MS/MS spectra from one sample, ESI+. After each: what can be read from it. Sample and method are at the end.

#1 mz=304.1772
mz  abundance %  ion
98.0607  11.8  C5H8NO+
120.0813  14.8  C8H10N+ (C7H12N4O2 lost)
172.1102  8.7
175.0875  13.3  C10H11N2O+ (C5H11N3O lost)
188.0723  6.5  C11H10NO2+ (C4H12N4 lost)
200.1072  21.4  C13H14NO+ (C2H8N4O lost)
217.1339  62.0  C13H17N2O+ (C2H5N3O lost)
245.1287  100.0  C14H17N2O2+ (CH5N3 lost)
246.1320  16.5
304.1793  24.3  C15H22N5O2+ precursor
-> Likely N=C(N)NCCCC1NC(=O)C(Cc2ccccc2)NC1=O or a close isomer (C15H21N5O2, [M+H]+). Class: Carboxylic acids and derivatives. Observed at 56 s.
Ranked candidates for C15H21N5O2 [M+H]+: N=C(N)NCCCC1NC(=O)C(Cc2ccccc2)NC1=O, p=73%; not listed, p=27%

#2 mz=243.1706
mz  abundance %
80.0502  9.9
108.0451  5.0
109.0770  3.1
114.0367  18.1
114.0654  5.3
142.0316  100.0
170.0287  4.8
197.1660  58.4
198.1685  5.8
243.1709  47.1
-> Neutral losses: CH2O2 to 197.1660. By mass alone: 80.0502 C5H6N+. Observed at 58 s.

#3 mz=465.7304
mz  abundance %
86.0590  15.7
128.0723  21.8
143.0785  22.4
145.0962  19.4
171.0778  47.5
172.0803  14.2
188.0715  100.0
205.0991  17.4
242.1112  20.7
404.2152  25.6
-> By mass alone: 145.0962 C6H13N2O2+, 86.0590 C4H8NO+. Observed at 59 s.

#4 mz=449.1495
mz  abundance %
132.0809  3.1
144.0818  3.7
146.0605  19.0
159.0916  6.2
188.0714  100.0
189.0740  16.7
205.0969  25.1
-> Formula candidates: C20H25N4O6S+ (100% of fragment height). Observed at 60 s.

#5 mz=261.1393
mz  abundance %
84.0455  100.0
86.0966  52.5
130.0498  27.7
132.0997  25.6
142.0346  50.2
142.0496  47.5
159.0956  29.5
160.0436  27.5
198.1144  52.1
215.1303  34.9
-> By mass alone: 86.0966 C5H12N+, 84.0455 C4H6NO+. Possible markers: 86.0966 (leucine or isoleucine immonium), 84.0455 (glutamate or glutamine fragment). Observed at 64 s.

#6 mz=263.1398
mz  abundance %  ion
70.0660  100.0  C4H8N+ (C10H11NO3 lost)
91.0541  5.8  C7H7+ (C7H12N2O3 lost)
114.0650  16.6
120.0808  18.7  C8H10N+ (C6H9NO3 lost)
132.0819  4.6  C9H10N+ (C5H9NO3 lost)
144.0849  7.2
175.0929  4.6
263.1429  4.9
-> Best ion formula, uncertain: C14H19N2O3+. Observed at 77 s.
Ranked candidates for C14H18N2O3 [M+H]+: Prolylyphenylalanine, O=C(O)C(Cc1ccccc1)NC(=O)C1CCCN1, p=50%; not listed, p=50%

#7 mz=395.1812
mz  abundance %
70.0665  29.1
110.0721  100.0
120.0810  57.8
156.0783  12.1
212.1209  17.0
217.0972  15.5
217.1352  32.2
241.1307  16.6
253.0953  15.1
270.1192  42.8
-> By mass alone: 120.0810 C8H10N+, 70.0665 C4H8N+. Possible markers: 120.0810 (phenylalanine immonium), 70.0665 (proline immonium). Formula candidates: C19H27N2O7+ (97% of fragment height). Observed at 80 s.

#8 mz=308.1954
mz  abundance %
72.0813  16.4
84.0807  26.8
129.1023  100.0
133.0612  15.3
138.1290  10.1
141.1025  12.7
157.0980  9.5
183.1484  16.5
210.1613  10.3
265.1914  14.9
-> Neutral losses: HNCO to 265.1914. By mass alone: 138.1290 C9H16N+, 84.0807 C5H10N+, 72.0813 C4H10N+. Possible markers: 84.0807 (lysine or pipecolate immonium). Formula candidates: C16H26N3O3+ (85% of fragment height). Observed at 88 s.

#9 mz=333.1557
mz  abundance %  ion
109.0761  46.8  C6H9N2+
122.0592  39.8  C7H8NO+
126.1031  15.4  C6H12N3+
149.0589  15.2  C9H9O2+ (C7H12N4O2 lost)
153.0647  25.5  C7H9N2O2+ (C9H12N2O2 lost)
170.0930  31.6  C7H12N3O2+ (C9H9NO2 lost)
247.1558  43.8  C13H19N4O+ (C3H2O3 lost)
291.1447  100.0  C14H19N4O3+ (C2H2O lost)
292.1514  13.9
333.1566  36.6  C16H21N4O4+ precursor
-> Best ion formula, uncertain: C16H21N4O4+. Observed at 92 s.

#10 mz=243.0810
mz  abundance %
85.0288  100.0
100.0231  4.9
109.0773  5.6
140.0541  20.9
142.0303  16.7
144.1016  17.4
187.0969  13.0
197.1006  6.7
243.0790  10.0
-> By mass alone: 109.0773 C6H9N2+, 85.0288 C4H5O2+. Observed at 104 s.

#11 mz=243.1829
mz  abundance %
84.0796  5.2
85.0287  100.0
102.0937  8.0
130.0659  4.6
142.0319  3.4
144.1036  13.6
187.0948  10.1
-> By mass alone: 84.0796 C5H10N+. Observed at 111 s.

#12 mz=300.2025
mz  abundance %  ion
89.0601  15.5  C4H9O2+
130.0651  100.0
133.0871  18.0  C6H13O3+ (C6H17NO4 lost)
170.0598  6.5
177.1125  6.9
192.0327  16.3
194.0277  5.4
-> Best ion formula, uncertain: C12H30NO7+. The call may need more than this one scan. Observed at 128 s.

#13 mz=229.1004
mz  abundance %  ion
70.0661  4.4  C4H8N+ (C6H9NO2S lost)
125.0707  35.7  C6H9N2O+ (C4H8OS lost)
153.1032  10.4  C8H13N2O+ (C2H4OS lost)
181.0972  100.0  C9H13N2O2+ (CH4S lost)
182.0994  9.4
-> Tentatively cyclo(methionylpropyl), CSCCC1NC(=O)C2CCCN2C1=O or a related isomer (C10H16N2O2S, [M+H]+). Observed at 156 s.
Ranked candidates for C10H16N2O2S [M+H]+: cyclo(methionylpropyl), CSCCC1NC(=O)C2CCCN2C1=O, p=60%; not listed, p=40%

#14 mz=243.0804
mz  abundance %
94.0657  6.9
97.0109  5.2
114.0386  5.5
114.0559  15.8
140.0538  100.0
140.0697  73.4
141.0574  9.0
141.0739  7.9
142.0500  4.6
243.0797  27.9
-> By mass alone: 114.0559 C5H8NO2+, 94.0657 C6H8N+. Formula candidates: C10H15N2O3S+ (89% of fragment height). Observed at 159 s.

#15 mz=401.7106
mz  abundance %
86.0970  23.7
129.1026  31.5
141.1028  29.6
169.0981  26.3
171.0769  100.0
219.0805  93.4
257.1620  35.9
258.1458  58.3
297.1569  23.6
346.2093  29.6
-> By mass alone: 86.0970 C5H12N+. Possible markers: 86.0970 (leucine or isoleucine immonium). Observed at 177 s.

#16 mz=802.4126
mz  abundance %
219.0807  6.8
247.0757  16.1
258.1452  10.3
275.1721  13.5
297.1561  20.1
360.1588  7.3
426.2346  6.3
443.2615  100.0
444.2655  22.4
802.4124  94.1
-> Ion C34H60N9O11S+, likely [M+H]+ of C34H59N9O11S; structure open. Class: Polypeptides. A better scan would help confirm this. Observed at 180 s.
Ranked candidates for C34H59N9O11S [M+H]+: CCC(C)C(NC(=O)C(CCSC)NC(=O)C(N)CC(=O)O)C(=O)N1CCCC1C(=O)NC(C)C(=O)NC(CCC(N)=O)C(=O)NC(CCCCN)C(=O)O, p=43%; not listed, p=57%

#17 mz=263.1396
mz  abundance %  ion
86.0604  12.9  C4H8NO+ (C10H11NO2 lost)
103.0540  10.1  C8H7+ (C6H12N2O3 lost)
114.0549  15.6  C5H8NO2+ (C9H11NO lost)
120.0807  100.0  C8H10N+ (C6H9NO3 lost)
121.0832  12.1
147.0821  8.2
148.0856  15.0
170.0686  47.6
170.0968  14.1  C12H12N+ (C2H7NO3 lost)
261.1220  15.1
-> Ion C14H19N2O3+, likely [M+H]+ of C14H18N2O3; structure open. Class: Carboxylic acids and derivatives. Observed at 182 s.

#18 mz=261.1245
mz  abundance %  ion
103.0540  17.0  C8H7+ (C6H10N2O3 lost)
114.0545  16.3  C5H8NO2+ (C9H9NO lost)
115.0547  27.1  C9H7+ (C5H10N2O3 lost)
117.0695  13.6  C9H9+ (C5H8N2O3 lost)
120.0806  100.0  C8H10N+ (C6H7NO3 lost)
121.0826  12.2
147.0808  84.7  C10H11O+ (C4H6N2O2 lost)
148.0835  12.4
170.0694  58.3
261.1216  14.7  C14H17N2O3+ precursor
-> Ion C14H17N2O3+, likely [M+H]+ of C14H16N2O3; structure open. Observed at 183 s.
Ranked candidates for C14H16N2O3 [M+H]+: cyclo(Phe-4-Hyp), O=C1C(Cc2ccccc2)N=C(O)C2CC(O)CN12, p=13%; not listed, p=87%

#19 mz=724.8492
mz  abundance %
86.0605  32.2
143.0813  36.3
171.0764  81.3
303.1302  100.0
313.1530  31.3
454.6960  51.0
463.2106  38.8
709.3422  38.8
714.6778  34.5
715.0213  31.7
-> By mass alone: 86.0605 C4H8NO+. Observed at 184 s.

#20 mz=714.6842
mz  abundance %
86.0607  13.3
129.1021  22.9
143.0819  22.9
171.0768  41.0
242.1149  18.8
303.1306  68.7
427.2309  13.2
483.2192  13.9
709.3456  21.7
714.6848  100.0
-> By mass alone: 86.0607 C4H8NO+. Observed at 186 s.

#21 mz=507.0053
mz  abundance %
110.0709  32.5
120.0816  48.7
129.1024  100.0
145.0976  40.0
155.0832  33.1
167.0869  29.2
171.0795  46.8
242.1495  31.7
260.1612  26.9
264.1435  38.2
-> By mass alone: 120.0816 C8H10N+. Possible markers: 120.0816 (phenylalanine immonium). Observed at 187 s.

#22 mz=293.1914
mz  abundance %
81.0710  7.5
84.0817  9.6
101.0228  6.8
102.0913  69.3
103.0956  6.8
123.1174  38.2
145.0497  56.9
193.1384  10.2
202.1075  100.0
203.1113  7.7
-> By mass alone: 123.1174 C9H15+, 84.0817 C5H10N+, 81.0710 C6H9+. Observed at 189 s.

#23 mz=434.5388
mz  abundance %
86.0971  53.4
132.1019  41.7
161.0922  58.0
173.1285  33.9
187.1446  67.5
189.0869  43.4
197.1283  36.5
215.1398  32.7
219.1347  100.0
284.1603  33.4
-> By mass alone: 86.0971 C5H12N+. Possible markers: 86.0971 (leucine or isoleucine immonium). Observed at 189 s.

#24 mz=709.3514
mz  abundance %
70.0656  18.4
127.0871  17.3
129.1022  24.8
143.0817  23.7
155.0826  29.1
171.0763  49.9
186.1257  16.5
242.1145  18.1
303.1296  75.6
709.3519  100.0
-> By mass alone: 70.0656 C4H8N+. Possible markers: 70.0656 (proline immonium). Observed at 190 s.

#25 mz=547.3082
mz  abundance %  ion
86.0964  63.5  C5H12N+
129.1020  34.7  C6H13N2O+
133.0631  20.0
161.0927  20.9  C6H13N2O3+
171.0769  46.0  C7H11N2O3+
189.0878  52.1
199.1792  21.3
246.1455  43.6  C10H20N3O4+
284.1604  100.0  C13H22N3O4+
302.1705  59.7  C13H24N3O5+
-> Best ion formula, uncertain: C23H43N6O9+. Observed at 190 s.
Ranked candidates for C23H42N6O9 [M+H]+: CCC(C)C(NC(=O)C(CO)NC(=O)C(N)C(C)O)C(=O)NC(C(=O)NCC(=O)NCC(=O)O)C(C)CC (in silico), p=12%; not listed, p=88%

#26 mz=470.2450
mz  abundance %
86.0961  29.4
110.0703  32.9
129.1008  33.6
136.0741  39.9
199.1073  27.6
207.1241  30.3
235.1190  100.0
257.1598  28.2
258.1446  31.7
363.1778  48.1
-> By mass alone: 86.0961 C5H12N+. Possible markers: 86.0961 (leucine or isoleucine immonium). Observed at 195 s.

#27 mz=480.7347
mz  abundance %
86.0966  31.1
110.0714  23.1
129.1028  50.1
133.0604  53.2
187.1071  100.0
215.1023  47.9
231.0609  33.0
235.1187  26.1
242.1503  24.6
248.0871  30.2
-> By mass alone: 86.0966 C5H12N+. Possible markers: 86.0966 (leucine or isoleucine immonium). Observed at 196 s.

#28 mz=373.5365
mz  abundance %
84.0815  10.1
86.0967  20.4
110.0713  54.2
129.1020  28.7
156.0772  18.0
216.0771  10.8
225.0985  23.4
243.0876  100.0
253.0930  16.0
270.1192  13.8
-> By mass alone: 86.0967 C5H12N+, 84.0815 C5H10N+. Possible markers: 86.0967 (leucine or isoleucine immonium). Observed at 197 s.

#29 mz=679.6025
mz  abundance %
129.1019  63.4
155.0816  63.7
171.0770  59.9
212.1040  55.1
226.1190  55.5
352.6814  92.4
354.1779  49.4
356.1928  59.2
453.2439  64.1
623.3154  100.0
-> Not annotated. Observed at 199 s.

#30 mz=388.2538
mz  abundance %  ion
89.0602  93.1  C4H9O2+ from *CCOCCO
110.0702  8.1
129.1027  7.8
133.0854  100.0  C6H13O3+ from *CCOCCOCCO
134.0880  4.8
155.0814  6.8
173.1286  4.0
177.1111  24.5  C8H17O4+ from *CCOCCOCCOCCO
221.1400  3.9
371.2255  10.1  C16H35O9+ (NH3 lost)
-> [M+NH4]+ of C16H34O9, probably Octaethylene glycol, OCCOCCOCCOCCOCCOCCOCCOCCO. Class: Organooxygen compounds. Observed at 200 s.
Ranked candidates for C16H34O9 [M+NH4]+: Octaethylene glycol, OCCOCCOCCOCCOCCOCCOCCOCCO, p=87%; not listed, p=13%

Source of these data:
Source given for the study: food metagenome
Mass spectrometer: maXis
Preparation in this study: Standard ethanol extraction; C18 reversed-phase UHPLC on a Bruker maXis Impact, positive-mode LC-MS/MS.
Material: chicken and gravy baby food
Extract: ethanol
Method: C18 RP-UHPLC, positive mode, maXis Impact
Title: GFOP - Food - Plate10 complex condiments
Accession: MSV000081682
